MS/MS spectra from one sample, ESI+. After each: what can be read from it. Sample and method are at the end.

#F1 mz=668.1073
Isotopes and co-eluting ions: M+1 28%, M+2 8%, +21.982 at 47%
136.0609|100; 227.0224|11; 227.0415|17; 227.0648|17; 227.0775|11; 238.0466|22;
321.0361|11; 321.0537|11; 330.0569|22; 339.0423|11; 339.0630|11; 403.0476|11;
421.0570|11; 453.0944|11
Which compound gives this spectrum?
Ranked ion formulas (unconfirmed): C27H26NO19+ 0.50; C38H23NO9P+ 0.23; C31H26NO14S+ 0.17. Under C27H26NO19+: fragments: 403.0476 C15H15O13+, 227.0775 C7H15O8+, 136.0609 C4H10NO4+. RT = 6.5 min

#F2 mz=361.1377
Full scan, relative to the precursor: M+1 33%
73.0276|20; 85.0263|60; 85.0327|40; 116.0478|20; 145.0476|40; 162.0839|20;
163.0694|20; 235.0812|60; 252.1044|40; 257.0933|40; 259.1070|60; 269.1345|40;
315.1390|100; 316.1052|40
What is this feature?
Ion formula probably C18H21N2O6+. Some main peaks are unassigned, so the spectrum may be mixed. RT = 6.5 min

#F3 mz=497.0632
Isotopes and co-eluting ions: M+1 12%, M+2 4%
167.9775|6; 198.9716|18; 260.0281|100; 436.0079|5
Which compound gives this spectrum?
Ranked ion formulas (unconfirmed): C12H22N2O17P+ 0.09. RT = 6.4 min

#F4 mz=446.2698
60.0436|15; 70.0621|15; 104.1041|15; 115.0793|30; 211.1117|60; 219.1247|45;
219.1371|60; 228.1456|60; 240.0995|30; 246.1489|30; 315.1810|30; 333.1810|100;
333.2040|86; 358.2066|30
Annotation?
Low-mass fragments fit 60.0436 C2H6NO+. RT = 6.4 min

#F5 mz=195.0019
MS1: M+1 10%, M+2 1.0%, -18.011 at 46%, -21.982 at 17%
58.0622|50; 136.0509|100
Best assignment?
The ion is C3H9NaO6P+. May be an in-source fragment. Some main peaks are unassigned, so the spectrum may be mixed. RT = 6.5 min

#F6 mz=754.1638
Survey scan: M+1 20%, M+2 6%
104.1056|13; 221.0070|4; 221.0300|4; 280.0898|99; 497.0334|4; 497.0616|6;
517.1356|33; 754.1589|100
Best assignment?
Ranked ion formulas (unconfirmed): C46H28NO10+ 0.17; C35H32NO18+ 0.15. Low-mass fragments fit 104.1056 C5H14NO+. RT = 6.4 min

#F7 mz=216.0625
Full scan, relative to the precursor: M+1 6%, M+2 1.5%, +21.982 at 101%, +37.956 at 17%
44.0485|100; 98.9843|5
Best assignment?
[M+H]+ of C5H14NO6P, probably glycerol-3-phosphoethanolamine, NCCOP(=O)(O)OCC(O)CO. Confidence 0.77. RT = 6.5 min.
Fragment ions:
  m/z 44.0485 C2H6N+
  m/z 98.9843 H4O4P+
Possible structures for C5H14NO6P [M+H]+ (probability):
  glycerol-3-phosphoethanolamine, NCCOP(=O)(O)OCC(O)CO 77%
  none of these 23%

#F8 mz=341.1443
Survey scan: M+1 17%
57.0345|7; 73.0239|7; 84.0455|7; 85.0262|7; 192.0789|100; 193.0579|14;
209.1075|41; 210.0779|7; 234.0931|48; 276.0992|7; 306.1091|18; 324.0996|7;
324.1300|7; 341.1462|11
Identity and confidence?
Mass differences fit H2O + NH3 to 306.1091. Low-mass fragments fit 84.0455 C4H6NO+, 57.0345 C3H5O+. RT = 6.4 min

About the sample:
Source: Homo sapiens
Instrument: ABI Sciex 6600 TripleTOF
Study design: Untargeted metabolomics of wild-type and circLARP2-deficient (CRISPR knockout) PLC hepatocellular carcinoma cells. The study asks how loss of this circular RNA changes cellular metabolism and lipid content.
Genotype: circLARP2 knockout
Strain: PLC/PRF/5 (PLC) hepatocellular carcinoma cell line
Material: Cultured cells
Run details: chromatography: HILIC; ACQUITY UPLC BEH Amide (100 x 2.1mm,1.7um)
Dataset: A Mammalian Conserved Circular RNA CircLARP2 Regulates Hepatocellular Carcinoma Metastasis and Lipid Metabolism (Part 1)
